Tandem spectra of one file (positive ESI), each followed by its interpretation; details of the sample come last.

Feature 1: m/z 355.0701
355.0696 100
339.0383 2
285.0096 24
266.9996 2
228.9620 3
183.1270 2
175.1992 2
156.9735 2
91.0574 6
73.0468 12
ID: Reads as siloxane background ion. Elutes at 22.2 min. CE 23.

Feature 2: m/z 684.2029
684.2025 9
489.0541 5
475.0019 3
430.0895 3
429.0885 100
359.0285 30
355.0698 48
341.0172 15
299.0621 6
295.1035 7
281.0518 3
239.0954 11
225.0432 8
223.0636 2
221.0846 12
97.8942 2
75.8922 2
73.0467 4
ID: Reads as siloxane background ion. Elutes at 22.1 min. CE 23.

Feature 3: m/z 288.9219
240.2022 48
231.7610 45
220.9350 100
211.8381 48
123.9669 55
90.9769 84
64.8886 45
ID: Reads as inorganic or metal-containing ion. Elutes at 22.2 min. CE 23.

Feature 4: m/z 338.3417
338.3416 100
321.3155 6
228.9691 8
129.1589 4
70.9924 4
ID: Ion formula probably C22H44NO+. Elutes at 22.1 min. CE 23.

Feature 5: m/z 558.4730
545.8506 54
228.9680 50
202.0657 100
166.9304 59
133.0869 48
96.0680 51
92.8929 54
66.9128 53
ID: The ion is C32H64NO6+. This scan alone may not settle the call. Some main peaks are unassigned, so the spectrum may be mixed. Elutes at 22.2 min. CE 23.

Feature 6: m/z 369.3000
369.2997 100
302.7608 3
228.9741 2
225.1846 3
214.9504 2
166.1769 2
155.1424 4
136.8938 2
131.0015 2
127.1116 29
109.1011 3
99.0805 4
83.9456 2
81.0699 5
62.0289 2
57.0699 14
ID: Ion formula probably C22H41O4+. Elutes at 22.1 min. CE 23.
Peak assignments: 57.0699 C4H9+; 81.0699 C6H9+; 99.0805 C6H11O+; 109.1011 C8H13+; 127.1116 C8H15O+; 155.1424 C10H19O+; 225.1846 C14H25O2+; 369.2997 C22H41O4+ (precursor)

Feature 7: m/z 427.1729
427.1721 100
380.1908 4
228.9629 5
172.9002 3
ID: Ion formula probably C22H28NaO7+. Another ion of the same compound would help confirm this. Elutes at 22.1 min. CE 23.

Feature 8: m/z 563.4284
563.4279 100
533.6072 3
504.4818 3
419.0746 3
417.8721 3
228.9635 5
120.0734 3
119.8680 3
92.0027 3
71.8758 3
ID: The ion is C32H60NaO6+. Another ion of the same compound would help confirm this. Elutes at 22.2 min. CE 23.

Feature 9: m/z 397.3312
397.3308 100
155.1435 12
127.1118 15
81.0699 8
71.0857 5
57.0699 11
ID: The ion is C24H45O4+. Elutes at 22.2 min. CE 23.
Structure candidates for C24H46O5 [M+H-H2O]+, most likely first: 0.18 [2-(hydroxymethyl)-2-(octanoyloxymethyl)butyl] decanoate, CCCCCCCCCC(=O)OCC(CC)(CO)COC(=O)CCCCCCC; 0.82 not listed
Peak assignments: 57.0699 C4H9+; 71.0857 C5H11+; 81.0699 C6H9+; 127.1118 C8H15O+; 155.1435 C10H19O+; 397.3308 C24H45O4+ (precursor)

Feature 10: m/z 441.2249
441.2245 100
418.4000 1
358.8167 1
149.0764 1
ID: Ion formula probably C24H34NaO6+. This scan alone may not settle the call. Elutes at 22.2 min. CE 23.

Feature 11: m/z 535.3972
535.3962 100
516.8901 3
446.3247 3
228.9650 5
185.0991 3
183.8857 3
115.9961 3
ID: Ion formula probably C30H56NaO6+. Another ion of the same compound would help confirm this. Elutes at 22.1 min. CE 23.

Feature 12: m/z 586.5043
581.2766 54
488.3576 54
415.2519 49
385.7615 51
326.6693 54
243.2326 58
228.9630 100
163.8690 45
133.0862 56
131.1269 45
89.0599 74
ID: The ion is C34H68NO6+. This scan alone may not settle the call. Some main peaks are unassigned, so the spectrum may be mixed. Elutes at 22.1 min. CE 23.

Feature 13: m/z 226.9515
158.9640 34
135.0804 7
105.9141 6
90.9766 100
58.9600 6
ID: Reads as inorganic or metal-containing ion. Elutes at 22.1 min. CE 23.

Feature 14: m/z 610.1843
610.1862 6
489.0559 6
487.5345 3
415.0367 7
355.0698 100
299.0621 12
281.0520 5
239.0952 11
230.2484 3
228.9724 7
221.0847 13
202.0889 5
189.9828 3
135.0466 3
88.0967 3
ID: Reads as siloxane background ion. Elutes at 22.1 min. CE 23.

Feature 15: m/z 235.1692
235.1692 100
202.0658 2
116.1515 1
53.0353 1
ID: Ion formula probably C15H23O2+. Elutes at 22.2 min. CE 23.

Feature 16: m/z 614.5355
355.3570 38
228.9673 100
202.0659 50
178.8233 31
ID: The ion is C36H72NO6+. This scan alone may not settle the call. Some main peaks are unassigned, so the spectrum may be mixed. Elutes at 22.2 min. CE 23.

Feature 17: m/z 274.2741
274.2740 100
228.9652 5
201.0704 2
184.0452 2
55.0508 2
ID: Ion formula probably C16H36NO2+. This scan alone may not settle the call. Elutes at 22.2 min. CE 23.

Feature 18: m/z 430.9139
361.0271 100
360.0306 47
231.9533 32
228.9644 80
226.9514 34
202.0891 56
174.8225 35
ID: Likely salt cluster ion: C6H4O10F3Na6+. Elutes at 22.1 min. CE 23.

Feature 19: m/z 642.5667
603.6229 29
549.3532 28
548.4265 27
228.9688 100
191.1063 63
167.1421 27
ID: Ion formula probably C38H76NO6+. This scan alone may not settle the call. Some main peaks are unassigned, so the spectrum may be mixed. Elutes at 22.1 min. CE 23.

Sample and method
Organism: Homo sapiens
Instrument: Thermo Orbitrap Exploris 240
Run details: treatment: mock infection; material: cultured fibroblast cells; time: 72 hours post infection; strain: HFF-hTERT fibroblasts; chromatography: Reversed phase; Phenomenex Kinetex C18 (100 x 2.1mm,2.6um)
Project: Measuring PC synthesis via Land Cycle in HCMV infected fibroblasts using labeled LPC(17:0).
